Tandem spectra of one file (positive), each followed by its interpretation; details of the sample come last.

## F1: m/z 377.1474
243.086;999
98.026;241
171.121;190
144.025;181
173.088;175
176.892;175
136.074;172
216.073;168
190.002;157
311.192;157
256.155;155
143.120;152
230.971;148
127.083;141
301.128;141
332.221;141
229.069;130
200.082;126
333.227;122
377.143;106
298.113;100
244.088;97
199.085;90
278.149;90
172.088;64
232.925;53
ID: [M+H]+ of C17H20N4O6; best candidate, uncertain: Riboflavin, Cc1cc2nc3c(=O)[nH]c(=O)nc-3n(CC(O)C(O)C(O)CO)c2cc1C. Elutes at 2.7 min.

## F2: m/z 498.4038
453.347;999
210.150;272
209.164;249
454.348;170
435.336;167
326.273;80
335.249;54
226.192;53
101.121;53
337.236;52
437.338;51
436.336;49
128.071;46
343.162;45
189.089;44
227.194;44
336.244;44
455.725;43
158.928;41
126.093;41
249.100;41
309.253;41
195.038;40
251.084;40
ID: Neutral losses: C2H7N to 453.347. Ion formula probably C31H52N3O2+. Estimated probability 0.58. Elutes at 3.2 min.
Ranked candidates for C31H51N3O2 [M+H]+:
CCC(C)C1=NC2CCC34CC35C(=O)CC3(C)C(C(C)N(C)C)C(O)CC3(C)C5CCC4C2(C)CN1: 29%
CCC(C)C1=NC2CC=C3CC4C(=O)CC5(C)C(C(C)N(C)C)C(O)CC5(C)C4CCC3C2(C)CN1: 14%
CC(C)C1=NC2CCC34CC35C(=O)CC3(C)C(C(C)N(C)C)C(O)CC3(C)C5CCC4C2(C)CN1C: 12%
none of these: 45%

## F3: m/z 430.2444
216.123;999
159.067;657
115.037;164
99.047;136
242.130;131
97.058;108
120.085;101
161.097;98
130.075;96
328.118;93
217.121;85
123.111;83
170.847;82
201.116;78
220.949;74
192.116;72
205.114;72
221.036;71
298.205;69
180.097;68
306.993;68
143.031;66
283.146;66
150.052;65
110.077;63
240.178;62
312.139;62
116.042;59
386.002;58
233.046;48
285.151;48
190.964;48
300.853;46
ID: [M+H]+ of C21H35NO8, probably COC(=O)CCC(=O)OCCN1C(C)(C)CC(OC(=O)CCC(=O)OC)CC1(C)C. A better scan would help confirm this. Estimated probability 0.73. Elutes at 3.3 min.
Ranked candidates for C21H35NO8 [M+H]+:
COC(=O)CCC(=O)OCCN1C(C)(C)CC(OC(=O)CCC(=O)OC)CC1(C)C: 73%
none of these: 27%

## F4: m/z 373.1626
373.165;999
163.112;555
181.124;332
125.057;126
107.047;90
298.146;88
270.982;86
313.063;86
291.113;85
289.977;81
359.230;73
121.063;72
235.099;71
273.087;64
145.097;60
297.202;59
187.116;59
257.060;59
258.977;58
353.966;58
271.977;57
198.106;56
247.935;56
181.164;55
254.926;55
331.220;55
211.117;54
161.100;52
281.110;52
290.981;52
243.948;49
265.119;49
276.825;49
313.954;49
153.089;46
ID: Ion formula probably C19H26NaO6+. Estimated probability 0.58. Elutes at 4.1 min.

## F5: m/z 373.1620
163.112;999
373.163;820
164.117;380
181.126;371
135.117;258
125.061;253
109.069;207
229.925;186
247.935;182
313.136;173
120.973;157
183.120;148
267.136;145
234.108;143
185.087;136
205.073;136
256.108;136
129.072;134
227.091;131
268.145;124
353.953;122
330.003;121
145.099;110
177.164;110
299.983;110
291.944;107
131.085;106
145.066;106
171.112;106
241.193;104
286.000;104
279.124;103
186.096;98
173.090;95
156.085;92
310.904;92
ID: Ion formula probably C19H26NaO6+. Estimated probability 0.76. Elutes at 4.2 min.
Ranked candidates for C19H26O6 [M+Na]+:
calonectrin, CC(=O)OCC12CCC(C)=CC1OC1C(OC(C)=O)CC2(C)C12CO2: 6%
4-O-Acetyl-6-desoxychamissonolide, C=C1C(=O)OC2CC(C)C3C(OC(C)=O)CC(OC(C)=O)C3(C)CC12: 4%
none of these: 90%

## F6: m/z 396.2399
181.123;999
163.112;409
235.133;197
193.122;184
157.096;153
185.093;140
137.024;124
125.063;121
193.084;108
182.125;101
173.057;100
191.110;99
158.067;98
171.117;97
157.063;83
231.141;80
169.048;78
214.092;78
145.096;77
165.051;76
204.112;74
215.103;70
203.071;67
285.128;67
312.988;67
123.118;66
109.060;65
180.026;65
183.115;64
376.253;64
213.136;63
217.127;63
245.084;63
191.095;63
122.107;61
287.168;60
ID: Fragments with one fitting formula: 171.117 C13H15+, 145.096 C6H13N2O2+, 123.118 C9H15+. Formula: undetermined. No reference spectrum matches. Elutes at 4.2 min.

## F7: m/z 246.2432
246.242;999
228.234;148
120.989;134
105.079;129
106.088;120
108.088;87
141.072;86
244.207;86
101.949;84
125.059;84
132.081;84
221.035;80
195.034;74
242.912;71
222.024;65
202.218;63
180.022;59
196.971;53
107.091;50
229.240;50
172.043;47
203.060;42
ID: Neutral losses: H2O to 228.234. Ion formula C14H32NO2+; adduct and structure open. A better scan would help confirm this. Elutes at 4.3 min.

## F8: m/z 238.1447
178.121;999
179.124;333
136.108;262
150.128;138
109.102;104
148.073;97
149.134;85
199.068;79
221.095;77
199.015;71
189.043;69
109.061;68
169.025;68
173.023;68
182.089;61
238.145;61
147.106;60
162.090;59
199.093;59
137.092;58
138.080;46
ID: Neutral losses: C5H7NO3 to 109.102. Likely formula C13H19NO3 ([M+H]+, ion C13H20NO3+). A better scan would help confirm this. Estimated probability 0.79. Elutes at 4.6 min.

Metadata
Source: Oculina patagonica
Mass spectrometer: maXis
Setting: 28 °C
Material: coral tissue
Method: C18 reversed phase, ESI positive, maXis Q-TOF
Treatment: coral with the two vibrios in separate membranes
Dataset: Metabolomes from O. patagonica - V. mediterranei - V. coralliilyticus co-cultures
Tags: Coral, vibrio, Coral bleaching
Repository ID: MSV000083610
